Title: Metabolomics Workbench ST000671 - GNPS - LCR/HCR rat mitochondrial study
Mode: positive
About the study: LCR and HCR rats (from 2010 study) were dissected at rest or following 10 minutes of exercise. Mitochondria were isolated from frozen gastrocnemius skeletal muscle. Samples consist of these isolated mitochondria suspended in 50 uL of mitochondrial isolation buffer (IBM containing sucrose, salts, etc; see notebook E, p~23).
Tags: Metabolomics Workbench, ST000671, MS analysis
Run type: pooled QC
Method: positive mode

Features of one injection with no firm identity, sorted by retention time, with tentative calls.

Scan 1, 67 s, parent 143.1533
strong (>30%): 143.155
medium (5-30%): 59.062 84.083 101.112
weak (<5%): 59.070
Best ion formula, uncertain: C8H19N2+. A better scan would help confirm this.

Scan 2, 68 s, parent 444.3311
strong (>30%): 427.305 [C24H43O6+] 444.333 [C24H46NO6+ precursor]
medium (5-30%): 315.188
weak (<5%): 383.992
Tentatively CC(C)(C)CC(C)(C)c1ccc(OCCOCCOCCOCCOCCO)cc1 (C24H42O6, [M+NH4]+). Class: Benzene and substituted derivatives. A better scan would help confirm this. (p = 0.67).
Chance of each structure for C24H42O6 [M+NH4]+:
CC(C)(C)CC(C)(C)c1ccc(OCCOCCOCCOCCOCCO)cc1 67%
CCCCCC(C)(C)c1ccc(OCCOCCOCCOCCOCCO)cc1 4%
not listed 29%

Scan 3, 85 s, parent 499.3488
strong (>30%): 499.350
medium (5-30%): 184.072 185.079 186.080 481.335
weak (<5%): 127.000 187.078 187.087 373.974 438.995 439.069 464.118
Ranked ion formulas (unconfirmed): C28H48N2NaO4+ 0.14.

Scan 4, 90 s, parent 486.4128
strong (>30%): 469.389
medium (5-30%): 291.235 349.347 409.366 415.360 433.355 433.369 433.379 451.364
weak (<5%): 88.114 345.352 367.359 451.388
Ranked ion formulas (unconfirmed): C28H56NO5+ 0.80. If right, neutral C28H52O5, [M+NH4]+. If C28H56NO5+: fragment formulas: 469.389 C28H53O5+, 433.369 C28H49O3+, 415.360 C28H47O2+, 367.359 C24H47O2+, 349.347 C24H45O+, 345.352 C25H45+. Mass differences fit NH3 to 469.389.

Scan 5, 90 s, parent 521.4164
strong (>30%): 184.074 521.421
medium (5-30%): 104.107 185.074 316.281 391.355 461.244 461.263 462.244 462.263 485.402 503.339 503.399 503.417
By mass alone: 104.107 C5H14NO+.

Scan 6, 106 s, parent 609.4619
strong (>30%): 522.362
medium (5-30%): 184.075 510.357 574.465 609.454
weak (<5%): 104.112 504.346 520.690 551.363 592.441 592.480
Ranked ion formulas (unconfirmed): C38H61N2O4+ 0.17.

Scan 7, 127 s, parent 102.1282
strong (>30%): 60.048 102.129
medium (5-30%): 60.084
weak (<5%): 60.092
Best ion formula, uncertain: C6H16N+. A better scan would help confirm this.

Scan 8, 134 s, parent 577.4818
strong (>30%): 295.234 559.474 [C36H63O4+]
medium (5-30%): 59.063
Best ion formula, uncertain: C36H65O5+. (p = 0.84).
Chance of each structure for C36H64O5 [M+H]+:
CC1CC(C)(C)C2CCC3(C)C(CCC4C5(C)CCC(C(C)C(O)CC(O)C(O)C(O)CO)C5CCC43C)C2(C)C1 11%
not listed 89%
